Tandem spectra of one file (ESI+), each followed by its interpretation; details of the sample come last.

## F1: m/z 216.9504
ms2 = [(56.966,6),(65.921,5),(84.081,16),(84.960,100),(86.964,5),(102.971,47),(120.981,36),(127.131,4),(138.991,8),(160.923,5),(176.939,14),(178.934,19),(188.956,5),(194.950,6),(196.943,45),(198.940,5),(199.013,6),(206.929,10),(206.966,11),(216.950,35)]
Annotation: Likely inorganic or metal-containing ion. Confidence 0.80. Elutes at 93 s.

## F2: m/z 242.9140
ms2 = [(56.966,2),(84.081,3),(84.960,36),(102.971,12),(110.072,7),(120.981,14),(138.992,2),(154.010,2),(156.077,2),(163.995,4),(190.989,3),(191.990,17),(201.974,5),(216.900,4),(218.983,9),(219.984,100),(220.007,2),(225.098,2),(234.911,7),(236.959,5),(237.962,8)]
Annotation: Likely inorganic or metal-containing ion. Confidence 0.80. Elutes at 96 s.

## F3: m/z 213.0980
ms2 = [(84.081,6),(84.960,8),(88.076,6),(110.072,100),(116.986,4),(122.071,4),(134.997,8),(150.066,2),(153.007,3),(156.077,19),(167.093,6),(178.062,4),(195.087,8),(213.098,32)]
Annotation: Likely Gly-his, NCC(=O)NC(Cc1cnc[nH]1)C(=O)O or a close isomer (C8H12N4O3, [M+H]+). Class: Carboxylic acids and derivatives. Confidence 0.73. Elutes at 96 s.
Annotated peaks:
- 213.098: C8H13N4O3+ precursor
- 195.087: C8H11N4O2+ loss of H2O
- 167.093: C7H11N4O+ loss of CH2O2
- 156.077: C6H10N3O2+ loss of C2H3NO
- 110.072: C5H8N3+ loss of C3H5NO3
- 88.076: C4H10NO+ loss of C4H3N3O2
- 84.081: C5H10N+ loss of C3H3N3O3
Structure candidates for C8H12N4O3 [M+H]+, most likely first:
- Gly-his, NCC(=O)NC(Cc1cnc[nH]1)C(=O)O: 73%
- something else: 27%

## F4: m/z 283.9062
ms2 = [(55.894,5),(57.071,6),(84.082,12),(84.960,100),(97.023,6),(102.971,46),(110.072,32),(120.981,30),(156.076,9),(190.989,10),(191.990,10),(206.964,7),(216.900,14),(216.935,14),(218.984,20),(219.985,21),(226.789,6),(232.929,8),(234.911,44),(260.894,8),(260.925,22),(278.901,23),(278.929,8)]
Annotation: Likely inorganic or metal-containing ion. Confidence 0.65. Elutes at 96 s.

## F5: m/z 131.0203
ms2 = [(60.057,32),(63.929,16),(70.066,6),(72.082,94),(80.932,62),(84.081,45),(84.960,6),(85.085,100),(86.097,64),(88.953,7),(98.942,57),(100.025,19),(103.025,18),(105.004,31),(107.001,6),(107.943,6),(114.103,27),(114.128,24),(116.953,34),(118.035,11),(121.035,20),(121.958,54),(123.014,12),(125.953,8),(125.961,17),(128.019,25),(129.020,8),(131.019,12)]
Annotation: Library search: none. No confident formula. Elutes at 96 s.

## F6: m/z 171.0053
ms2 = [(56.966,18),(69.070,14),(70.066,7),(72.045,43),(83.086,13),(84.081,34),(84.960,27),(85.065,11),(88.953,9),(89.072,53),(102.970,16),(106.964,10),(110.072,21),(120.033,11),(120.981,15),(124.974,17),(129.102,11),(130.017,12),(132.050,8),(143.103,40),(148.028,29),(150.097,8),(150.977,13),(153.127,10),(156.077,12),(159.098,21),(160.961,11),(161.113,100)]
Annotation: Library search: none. No confident formula. Elutes at 97 s.

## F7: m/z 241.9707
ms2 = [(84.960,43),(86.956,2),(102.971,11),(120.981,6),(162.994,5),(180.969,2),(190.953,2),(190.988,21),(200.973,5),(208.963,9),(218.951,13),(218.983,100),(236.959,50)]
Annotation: Likely inorganic or metal-containing ion. Confidence 0.65. Elutes at 97 s.

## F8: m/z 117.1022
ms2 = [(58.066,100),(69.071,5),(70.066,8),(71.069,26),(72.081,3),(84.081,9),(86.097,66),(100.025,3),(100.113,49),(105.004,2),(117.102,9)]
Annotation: Ion formula C5H13N2O+; adduct and structure open. Elutes at 98 s.

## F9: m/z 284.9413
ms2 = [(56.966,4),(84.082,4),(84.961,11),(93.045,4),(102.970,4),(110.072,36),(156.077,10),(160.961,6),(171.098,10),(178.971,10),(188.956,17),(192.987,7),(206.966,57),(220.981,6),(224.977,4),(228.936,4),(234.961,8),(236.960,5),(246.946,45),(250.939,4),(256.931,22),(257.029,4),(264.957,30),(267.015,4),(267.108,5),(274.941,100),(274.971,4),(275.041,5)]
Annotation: Likely inorganic or metal-containing ion. Confidence 0.65. Elutes at 98 s.

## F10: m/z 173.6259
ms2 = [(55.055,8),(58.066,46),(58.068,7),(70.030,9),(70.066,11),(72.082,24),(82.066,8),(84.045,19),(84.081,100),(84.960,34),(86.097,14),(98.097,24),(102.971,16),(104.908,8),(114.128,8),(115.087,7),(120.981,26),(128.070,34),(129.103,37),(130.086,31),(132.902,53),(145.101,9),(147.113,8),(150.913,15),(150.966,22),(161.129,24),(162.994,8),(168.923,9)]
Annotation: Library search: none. No confident formula. Elutes at 98 s.

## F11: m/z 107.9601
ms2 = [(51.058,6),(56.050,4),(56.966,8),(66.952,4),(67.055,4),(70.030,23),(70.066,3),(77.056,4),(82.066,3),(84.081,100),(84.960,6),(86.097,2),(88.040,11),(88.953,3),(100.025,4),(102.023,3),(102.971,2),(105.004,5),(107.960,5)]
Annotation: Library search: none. No confident formula. Elutes at 98 s.

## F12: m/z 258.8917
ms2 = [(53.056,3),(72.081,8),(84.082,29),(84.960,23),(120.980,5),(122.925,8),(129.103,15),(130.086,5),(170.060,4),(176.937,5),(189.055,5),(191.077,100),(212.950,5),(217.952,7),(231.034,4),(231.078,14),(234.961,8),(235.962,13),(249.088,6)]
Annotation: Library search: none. No confident formula. Elutes at 99 s.

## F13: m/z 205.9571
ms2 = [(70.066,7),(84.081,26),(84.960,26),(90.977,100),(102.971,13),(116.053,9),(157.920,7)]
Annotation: Likely inorganic or metal-containing ion. Confidence 0.65. Elutes at 99 s.

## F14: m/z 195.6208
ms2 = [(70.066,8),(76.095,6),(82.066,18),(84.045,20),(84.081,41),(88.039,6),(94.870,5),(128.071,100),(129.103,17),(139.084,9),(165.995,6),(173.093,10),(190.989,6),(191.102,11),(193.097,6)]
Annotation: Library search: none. No confident formula. Elutes at 100 s.

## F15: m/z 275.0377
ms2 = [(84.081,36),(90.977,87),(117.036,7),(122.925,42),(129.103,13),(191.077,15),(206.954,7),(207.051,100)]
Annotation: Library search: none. No confident formula. Elutes at 101 s.

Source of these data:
Instrument: Q Exactive
This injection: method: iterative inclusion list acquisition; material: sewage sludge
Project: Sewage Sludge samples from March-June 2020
